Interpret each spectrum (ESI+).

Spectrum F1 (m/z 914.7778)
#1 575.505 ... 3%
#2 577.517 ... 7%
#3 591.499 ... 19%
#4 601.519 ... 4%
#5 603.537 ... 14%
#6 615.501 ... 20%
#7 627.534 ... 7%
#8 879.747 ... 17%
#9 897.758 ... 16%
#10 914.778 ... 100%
Best ion formula, uncertain: C57H104NO7+. Observed at 571 s.
Fragment ions: 575.505 = C37H67O4+ | 577.517 = C37H69O4+ | 591.499 = C37H67O5+ | 601.519 = C39H69O4+ | 603.537 = C39H71O4+ | 615.501 = C39H67O5+ | 627.534 = C41H71O4+ | 879.747 = C57H99O6+ (loss of H2O + NH3) | 897.758 = C57H101O7+ (loss of NH3) | 914.778 = C57H104NO7+ precursor

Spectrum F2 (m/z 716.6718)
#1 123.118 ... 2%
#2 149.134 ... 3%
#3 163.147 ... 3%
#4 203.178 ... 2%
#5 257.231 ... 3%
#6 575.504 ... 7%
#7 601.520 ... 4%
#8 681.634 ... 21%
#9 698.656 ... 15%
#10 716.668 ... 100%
Formula candidates: C50H86NO+ (score 0.70, explains 56%). If C50H86NO+: fragments: 698.656 C50H84N+, 681.634 C50H81+, 163.147 C12H19+. Neutral losses: H2O + NH3 to 681.634. Observed at 572 s.

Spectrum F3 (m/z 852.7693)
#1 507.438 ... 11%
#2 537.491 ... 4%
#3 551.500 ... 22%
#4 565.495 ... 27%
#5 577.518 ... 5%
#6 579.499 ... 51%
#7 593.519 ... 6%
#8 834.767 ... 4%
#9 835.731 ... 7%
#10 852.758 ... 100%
Best ion formula, uncertain: C52H102NO7+. Observed at 573 s.
Fragment ions: 507.438 = C32H59O4+ | 537.491 = C34H65O4+ | 551.500 = C35H67O4+ | 577.518 = C37H69O4+ | 579.499 = C36H67O5+ | 852.758 = C52H102NO7+ precursor

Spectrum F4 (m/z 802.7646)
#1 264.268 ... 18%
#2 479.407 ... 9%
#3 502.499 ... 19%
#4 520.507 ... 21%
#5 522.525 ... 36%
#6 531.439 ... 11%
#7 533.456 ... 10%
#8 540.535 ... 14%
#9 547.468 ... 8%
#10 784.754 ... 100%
C52H100NO4+; most likely C52H99NO4 as [M+H]+. No structure assigned. Estimated probability 0.78. Observed at 575 s.
Fragment ions: 264.268 = C18H34N+ | 479.407 = C30H55O4+ | 502.499 = C34H64NO+ | 520.507 = C34H66NO2+ | 522.525 = C34H68NO2+ | 533.456 = C34H61O4+ | 540.535 = C34H70NO3+ | 784.754 = C52H98NO3+ (loss of H2O)
Ranked candidates for C52H99NO4 [M+H]+: CCCCCCCCC=CCCCCCCCC(=O)OCC(NC(=O)CCCCCCCCCCCCCCC)C(O)C=CCCCCCCCCCCCCC, p=37% | CCCCCCCCC=CCCCCCCCC(=O)NC(COC(=O)CCCCCCCCCCCCCCC)C(O)C=CCCCCCCCCCCCCC, p=6% | not listed, p=57%

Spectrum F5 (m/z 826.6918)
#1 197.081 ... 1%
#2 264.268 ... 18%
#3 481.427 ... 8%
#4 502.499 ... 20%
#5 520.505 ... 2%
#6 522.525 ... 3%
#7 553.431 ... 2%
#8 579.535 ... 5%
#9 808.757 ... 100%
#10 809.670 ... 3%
Best ion formula, uncertain: C52H92NO6+. Observed at 575 s.

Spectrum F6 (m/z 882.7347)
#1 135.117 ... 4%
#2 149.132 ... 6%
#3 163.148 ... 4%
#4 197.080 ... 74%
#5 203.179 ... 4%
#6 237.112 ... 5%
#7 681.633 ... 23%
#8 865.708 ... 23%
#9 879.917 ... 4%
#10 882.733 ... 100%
C59H96NO4+; most likely C59H92O4 as [M+NH4]+. No structure assigned. Estimated probability 0.88. Observed at 575 s.
Fragment ions: 135.117 = C10H15+ | 149.132 = C11H17+ | 163.148 = C12H19+ | 197.080 = C10H13O4+ | 203.179 = C15H23+ | 237.112 = C13H17O4+ | 681.633 = C50H81+ | 865.708 = C59H93O4+ (loss of NH3) | 882.733 = C59H96NO4+ precursor
Ranked candidates for C59H92O4 [M+NH4]+: Ubiquinol, COc1c(O)c(C)c(CC=C(C)CCC=C(C)CCC=C(C)CCC=C(C)CCC=C(C)CCC=C(C)CCC=C(C)CCC=C(C)CCC=C(C)CCC=C(C)C)c(O)c1OC, p=45% | COc1c(O)c(C)c2c(c1OC)OC(C)(CCC=C(C)CCC=C(C)CCC=C(C)CCC=C(C)CCC=C(C)CCC=C(C)CCC=C(C)CCC=C(C)CCC=C(C)C)CC2, p=12% | not listed, p=43%

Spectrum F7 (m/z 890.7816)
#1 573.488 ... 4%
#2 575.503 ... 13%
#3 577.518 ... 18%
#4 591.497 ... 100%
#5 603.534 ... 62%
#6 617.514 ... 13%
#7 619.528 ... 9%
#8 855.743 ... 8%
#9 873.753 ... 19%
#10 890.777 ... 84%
Best ion formula, uncertain: C55H104NO7+. Observed at 576 s.
Fragment ions: 573.488 = C37H65O4+ | 575.503 = C37H67O4+ | 577.518 = C37H69O4+ | 591.497 = C37H67O5+ | 603.534 = C39H71O4+ | 617.514 = C39H69O5+ | 619.528 = C39H71O5+ | 855.743 = C55H99O6+ (loss of H2O + NH3) | 873.753 = C55H101O7+ (loss of NH3) | 890.777 = C55H104NO7+ precursor

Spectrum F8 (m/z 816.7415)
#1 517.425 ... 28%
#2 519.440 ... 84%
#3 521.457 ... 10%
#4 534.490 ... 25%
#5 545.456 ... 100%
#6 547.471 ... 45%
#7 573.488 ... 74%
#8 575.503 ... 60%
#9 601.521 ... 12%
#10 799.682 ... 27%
Best ion formula, uncertain: C52H98NO5+. Estimated probability 0.56. Observed at 578 s.
Fragment ions: 517.425 = C33H57O4+ | 519.440 = C33H59O4+ | 521.457 = C33H61O4+ | 534.490 = C34H64NO3+ | 545.456 = C35H61O4+ | 547.471 = C35H63O4+ | 573.488 = C37H65O4+ | 575.503 = C37H67O4+ | 601.521 = C39H69O4+

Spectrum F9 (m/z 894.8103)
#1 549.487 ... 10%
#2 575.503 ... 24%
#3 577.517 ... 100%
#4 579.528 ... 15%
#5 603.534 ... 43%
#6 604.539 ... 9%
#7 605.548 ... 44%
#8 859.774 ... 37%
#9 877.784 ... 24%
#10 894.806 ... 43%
Best ion formula, uncertain: C55H108NO7+. Observed at 578 s.
Fragment ions: 549.487 = C35H65O4+ | 577.517 = C37H69O4+ | 605.548 = C39H73O4+ | 859.774 = C55H103O6+ (loss of H2O + NH3) | 877.784 = C55H105O7+ (loss of NH3) | 894.806 = C55H108NO7+ precursor

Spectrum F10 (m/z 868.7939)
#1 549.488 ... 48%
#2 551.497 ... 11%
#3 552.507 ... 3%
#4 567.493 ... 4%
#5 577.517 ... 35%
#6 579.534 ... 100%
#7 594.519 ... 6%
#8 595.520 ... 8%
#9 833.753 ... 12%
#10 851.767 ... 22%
Best ion formula, uncertain: C53H106NO7+. Observed at 581 s.
Fragment ions: 579.534 = C37H71O4+ | 851.767 = C53H103O7+ (loss of NH3)

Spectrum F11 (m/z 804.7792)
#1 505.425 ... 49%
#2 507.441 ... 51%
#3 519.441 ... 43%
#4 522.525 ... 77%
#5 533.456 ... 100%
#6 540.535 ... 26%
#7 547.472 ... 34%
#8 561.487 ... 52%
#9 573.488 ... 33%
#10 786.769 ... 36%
Best ion formula, uncertain: C52H102NO4+. Observed at 583 s.

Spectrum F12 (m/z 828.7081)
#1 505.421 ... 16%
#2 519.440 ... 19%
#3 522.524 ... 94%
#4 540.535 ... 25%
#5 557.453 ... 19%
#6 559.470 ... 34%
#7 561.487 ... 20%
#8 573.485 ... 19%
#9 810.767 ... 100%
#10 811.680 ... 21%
The ion is C52H94NO6+. Likely class: Glycerolipids. Estimated probability 0.98. Observed at 583 s.
Fragment ions: 519.440 = C33H59O4+ | 522.524 = C34H68NO2+ | 540.535 = C34H70NO3+ | 559.470 = C36H63O4+ | 561.487 = C36H65O4+ | 573.485 = C37H65O4+ | 811.680 = C52H91O6+ (loss of NH3)

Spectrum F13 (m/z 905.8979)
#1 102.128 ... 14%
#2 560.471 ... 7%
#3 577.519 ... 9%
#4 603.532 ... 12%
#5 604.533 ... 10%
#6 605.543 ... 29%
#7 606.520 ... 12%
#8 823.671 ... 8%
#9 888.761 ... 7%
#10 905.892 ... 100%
Small ions: 102.128 C6H16N+. Observed at 589 s.

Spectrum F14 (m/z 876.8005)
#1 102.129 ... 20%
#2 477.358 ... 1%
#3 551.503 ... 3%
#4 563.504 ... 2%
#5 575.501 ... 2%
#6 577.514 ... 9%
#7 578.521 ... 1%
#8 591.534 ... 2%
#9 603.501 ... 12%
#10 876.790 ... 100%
Best ion formula, uncertain: C55H106NO6+. Observed at 591 s.

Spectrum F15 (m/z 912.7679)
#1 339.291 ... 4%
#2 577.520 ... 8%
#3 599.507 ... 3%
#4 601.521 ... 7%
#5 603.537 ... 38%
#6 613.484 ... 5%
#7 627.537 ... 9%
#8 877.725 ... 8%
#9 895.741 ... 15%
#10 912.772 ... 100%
Best ion formula, uncertain: C57H102NO7+. Observed at 592 s.
Fragment ions: 339.291 = C21H39O3+ | 577.520 = C37H69O4+ | 599.507 = C39H67O4+ | 601.521 = C39H69O4+ | 603.537 = C39H71O4+ | 613.484 = C39H65O5+ | 627.537 = C41H71O4+ | 877.725 = C57H97O6+ (loss of H2O + NH3) | 895.741 = C57H99O7+ (loss of NH3) | 912.772 = C57H102NO7+ precursor

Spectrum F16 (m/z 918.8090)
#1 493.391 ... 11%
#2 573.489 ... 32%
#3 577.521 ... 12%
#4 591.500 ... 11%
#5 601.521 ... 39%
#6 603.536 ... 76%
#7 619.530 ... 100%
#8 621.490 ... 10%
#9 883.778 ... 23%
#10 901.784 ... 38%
Best ion formula, uncertain: C57H108NO7+. Observed at 592 s.
Fragment ions: 493.391 = C30H53O5+ | 573.489 = C37H65O4+ | 577.521 = C37H69O4+ | 591.500 = C37H67O5+ | 601.521 = C39H69O4+ | 603.536 = C39H71O4+ | 619.530 = C39H71O5+ | 883.778 = C57H103O6+ (loss of H2O + NH3) | 901.784 = C57H105O7+ (loss of NH3)

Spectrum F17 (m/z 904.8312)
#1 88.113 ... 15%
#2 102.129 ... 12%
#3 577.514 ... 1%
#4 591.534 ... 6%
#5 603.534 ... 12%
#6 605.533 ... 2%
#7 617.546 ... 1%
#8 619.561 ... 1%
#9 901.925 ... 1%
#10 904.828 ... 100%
Best ion formula, uncertain: C57H110NO6+. A better scan would help confirm this. Estimated probability 0.84. Observed at 609 s.
Fragment ions: 591.534 = C38H71O4+ | 603.534 = C39H71O4+ | 904.828 = C57H110NO6+ precursor

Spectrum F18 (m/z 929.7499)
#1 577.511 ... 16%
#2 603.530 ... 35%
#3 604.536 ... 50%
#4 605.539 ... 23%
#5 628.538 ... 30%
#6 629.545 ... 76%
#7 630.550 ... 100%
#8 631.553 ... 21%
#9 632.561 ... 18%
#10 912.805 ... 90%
The ion is C59H102NaO6+. Another ion of the same compound would help confirm this. Observed at 627 s.

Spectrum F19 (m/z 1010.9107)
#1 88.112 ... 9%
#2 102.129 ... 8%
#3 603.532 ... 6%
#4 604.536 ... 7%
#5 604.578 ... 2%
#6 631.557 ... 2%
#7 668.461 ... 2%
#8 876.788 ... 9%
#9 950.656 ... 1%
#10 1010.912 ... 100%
Best ion formula, uncertain: C65H120NO6+. Estimated probability 0.80. Observed at 635 s.
Fragment ions: 603.532 = C39H71O4+ | 631.557 = C40H73NO4+• | 876.788 = C59H104O4+• | 1010.912 = C65H120NO6+ precursor

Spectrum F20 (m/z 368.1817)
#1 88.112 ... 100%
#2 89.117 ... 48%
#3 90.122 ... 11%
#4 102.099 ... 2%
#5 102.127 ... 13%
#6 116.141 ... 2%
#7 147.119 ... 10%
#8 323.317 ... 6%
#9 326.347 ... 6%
Small ions: 102.127 C6H16N+, 88.112 C5H14N+. Observed at 656 s.

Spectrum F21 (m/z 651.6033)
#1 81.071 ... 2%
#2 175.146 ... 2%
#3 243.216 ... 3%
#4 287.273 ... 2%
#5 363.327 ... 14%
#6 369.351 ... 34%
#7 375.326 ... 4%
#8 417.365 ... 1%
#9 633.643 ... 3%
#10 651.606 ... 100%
Tentatively the lipid CE 18:1 (C45H78O2, [M+H]+). Estimated probability 0.59. Observed at 656 s.
Fragment ions: 287.273 = C21H35+ | 363.327 = C24H43O2+ | 369.351 = C27H45+ | 375.326 = C25H43O2+ | 651.606 = C45H79O2+ precursor

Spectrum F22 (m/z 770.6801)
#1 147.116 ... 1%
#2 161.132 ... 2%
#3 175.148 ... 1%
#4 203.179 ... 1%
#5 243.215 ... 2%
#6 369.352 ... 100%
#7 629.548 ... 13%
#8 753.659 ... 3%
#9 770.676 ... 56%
Tentatively the lipid CE 26:6 (C53H84O2, [M+NH4]+). Estimated probability 0.63. Observed at 657 s.
Fragment ions: 369.352 = C27H45+ | 770.676 = C53H88NO2+ precursor

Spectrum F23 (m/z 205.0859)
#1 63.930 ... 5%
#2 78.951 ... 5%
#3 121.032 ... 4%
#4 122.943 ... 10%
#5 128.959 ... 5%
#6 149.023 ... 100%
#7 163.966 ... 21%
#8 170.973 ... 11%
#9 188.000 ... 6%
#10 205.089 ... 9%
Likely Monobutyl phthalate, CCCCOC(=O)c1ccccc1C(=O)O or a close isomer (C12H14O4, [M+H-H2O]+). Likely class: Benzene and substituted derivatives. Estimated probability 0.80. Observed at 661 s.
Fragment ions: 149.023 = C8H5O3+ (loss of C4H8)
Ranked candidates for C12H14O4 [M+H-H2O]+: Monobutyl phthalate, CCCCOC(=O)c1ccccc1C(=O)O, p=38% | not listed, p=62%

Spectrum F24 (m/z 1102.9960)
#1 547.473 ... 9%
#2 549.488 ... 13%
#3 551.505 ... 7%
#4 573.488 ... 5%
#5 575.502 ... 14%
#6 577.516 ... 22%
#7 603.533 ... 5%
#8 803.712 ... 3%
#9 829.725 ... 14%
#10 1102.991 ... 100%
Best ion formula, uncertain: C69H132NO8+. Observed at 668 s.

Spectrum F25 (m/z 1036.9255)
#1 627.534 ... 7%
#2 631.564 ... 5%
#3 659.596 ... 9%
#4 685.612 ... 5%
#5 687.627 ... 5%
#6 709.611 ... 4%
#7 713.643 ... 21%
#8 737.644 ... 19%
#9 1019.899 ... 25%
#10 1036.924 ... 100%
Best ion formula, uncertain: C67H122NO6+. Observed at 672 s.
Fragment ions: 627.534 = C41H71O4+ | 631.564 = C41H75O4+ | 659.596 = C43H79O4+ | 685.612 = C45H81O4+ | 687.627 = C45H83O4+ | 709.611 = C47H81O4+ | 713.643 = C47H85O4+ | 737.644 = C49H85O4+ | 1019.899 = C67H119O6+ (loss of NH3) | 1036.924 = C67H122NO6+ precursor

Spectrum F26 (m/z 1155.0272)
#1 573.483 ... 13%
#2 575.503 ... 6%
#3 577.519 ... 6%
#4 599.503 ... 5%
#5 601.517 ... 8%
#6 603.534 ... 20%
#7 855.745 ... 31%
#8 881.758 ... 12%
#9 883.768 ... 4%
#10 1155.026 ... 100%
Tentatively CCCCCC=CCC=CCCCCCCCC(=O)OCC(COC(=O)CCCCCCCC=CCC=CCCCCC)OC(=O)CCCC(CCCCCCCCCCCCC)OC(=O)CCCCCCCCCCCCCCC or a related isomer (C73H132O8, [M+NH4]+). Observed at 673 s.

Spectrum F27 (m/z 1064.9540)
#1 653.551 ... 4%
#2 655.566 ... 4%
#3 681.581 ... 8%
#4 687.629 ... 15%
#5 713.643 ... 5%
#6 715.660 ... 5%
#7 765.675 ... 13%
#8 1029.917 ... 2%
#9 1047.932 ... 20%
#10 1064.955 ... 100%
C69H126NO6+; most likely C69H122O6 as [M+NH4]+. No structure assigned. Likely class: Glycerolipids. Estimated probability 0.88. Observed at 686 s.
Fragment ions: 653.551 = C43H73O4+ | 655.566 = C43H75O4+ | 681.581 = C45H77O4+ | 687.629 = C45H83O4+ | 713.643 = C47H85O4+ | 715.660 = C47H87O4+ | 765.675 = C51H89O4+ | 1029.917 = C69H121O5+ (loss of H2O + NH3) | 1047.932 = C69H123O6+ (loss of NH3) | 1064.955 = C69H126NO6+ precursor

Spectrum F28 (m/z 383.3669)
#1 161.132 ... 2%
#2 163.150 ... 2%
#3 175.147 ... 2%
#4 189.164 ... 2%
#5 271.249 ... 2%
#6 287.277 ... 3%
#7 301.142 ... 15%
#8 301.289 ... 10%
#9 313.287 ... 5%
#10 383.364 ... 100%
Small ions: 161.132 C12H17+. Observed at 687 s.

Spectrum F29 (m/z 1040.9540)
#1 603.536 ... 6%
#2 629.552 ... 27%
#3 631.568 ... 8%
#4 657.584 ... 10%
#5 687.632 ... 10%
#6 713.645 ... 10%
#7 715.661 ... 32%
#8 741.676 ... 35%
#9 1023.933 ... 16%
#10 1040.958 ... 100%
C67H126NO6+; most likely C67H122O6 as [M+NH4]+. No structure assigned. Estimated probability 0.71. Observed at 693 s.
Fragment ions: 603.536 = C39H71O4+ | 629.552 = C41H73O4+ | 631.568 = C41H75O4+ | 657.584 = C43H77O4+ | 687.632 = C45H83O4+ | 713.645 = C47H85O4+ | 715.661 = C47H87O4+ | 741.676 = C49H89O4+ | 1023.933 = C67H123O6+ (loss of NH3) | 1040.958 = C67H126NO6+ precursor

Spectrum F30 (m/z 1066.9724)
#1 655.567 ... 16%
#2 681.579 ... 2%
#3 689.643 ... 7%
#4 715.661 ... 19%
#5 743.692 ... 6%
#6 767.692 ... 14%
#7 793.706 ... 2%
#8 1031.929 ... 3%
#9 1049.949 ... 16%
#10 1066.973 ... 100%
C69H128NO6+; most likely C69H124O6 as [M+NH4]+. No structure assigned. Estimated probability 0.74. Observed at 701 s.
Fragment ions: 655.567 = C43H75O4+ | 681.579 = C45H77O4+ | 689.643 = C45H85O4+ | 715.661 = C47H87O4+ | 743.692 = C49H91O4+ | 767.692 = C51H91O4+ | 793.706 = C53H93O4+ | 1049.949 = C69H125O6+ (loss of NH3) | 1066.973 = C69H128NO6+ precursor

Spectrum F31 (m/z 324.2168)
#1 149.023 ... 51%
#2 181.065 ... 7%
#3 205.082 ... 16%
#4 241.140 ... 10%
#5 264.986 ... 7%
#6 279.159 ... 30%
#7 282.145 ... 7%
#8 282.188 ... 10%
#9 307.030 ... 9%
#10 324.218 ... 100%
Best ion formula, uncertain: C18H30NO4+. Likely class: Benzene and substituted derivatives. Estimated probability 0.76. Observed at 705 s.
Fragment ions: 149.023 = C8H5O3+ | 279.159 = C16H23O4+ (loss of C2H7N) | 324.218 = C18H30NO4+ precursor

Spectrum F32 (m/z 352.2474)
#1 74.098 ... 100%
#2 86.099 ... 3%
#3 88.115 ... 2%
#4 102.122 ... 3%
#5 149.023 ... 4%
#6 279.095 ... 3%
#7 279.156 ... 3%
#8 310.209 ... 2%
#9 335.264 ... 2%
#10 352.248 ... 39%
The ion is C20H34NO4+. A better scan would help confirm this. Observed at 705 s.

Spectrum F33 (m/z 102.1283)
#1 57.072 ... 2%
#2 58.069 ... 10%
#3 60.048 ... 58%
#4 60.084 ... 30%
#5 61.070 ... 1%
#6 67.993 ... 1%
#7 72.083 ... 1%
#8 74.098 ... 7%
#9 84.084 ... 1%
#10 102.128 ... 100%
Best ion formula, uncertain: C6H16N+. Observed at 707 s.

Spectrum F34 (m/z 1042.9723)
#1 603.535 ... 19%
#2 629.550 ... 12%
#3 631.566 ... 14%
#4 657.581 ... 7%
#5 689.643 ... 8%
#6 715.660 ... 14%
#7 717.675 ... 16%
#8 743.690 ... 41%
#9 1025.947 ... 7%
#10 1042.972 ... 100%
Best ion formula, uncertain: C67H128NO6+. Observed at 711 s.
Fragment ions: 603.535 = C39H71O4+ | 629.550 = C41H73O4+ | 631.566 = C41H75O4+ | 657.581 = C43H77O4+ | 689.643 = C45H85O4+ | 715.660 = C47H87O4+ | 717.675 = C47H89O4+ | 743.690 = C49H91O4+ | 1025.947 = C67H125O6+ (loss of NH3) | 1042.972 = C67H128NO6+ precursor

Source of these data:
Organism: Homo sapiens
This injection: treatment: BSA-oleate; genotype: non-targeting shRNA control; dose: 200 µM oleate for 24 h; material: HuH-7_Lok liver cell line cells; medium: delipidated serum DMEM; strain: HuH-7_Lok
Project: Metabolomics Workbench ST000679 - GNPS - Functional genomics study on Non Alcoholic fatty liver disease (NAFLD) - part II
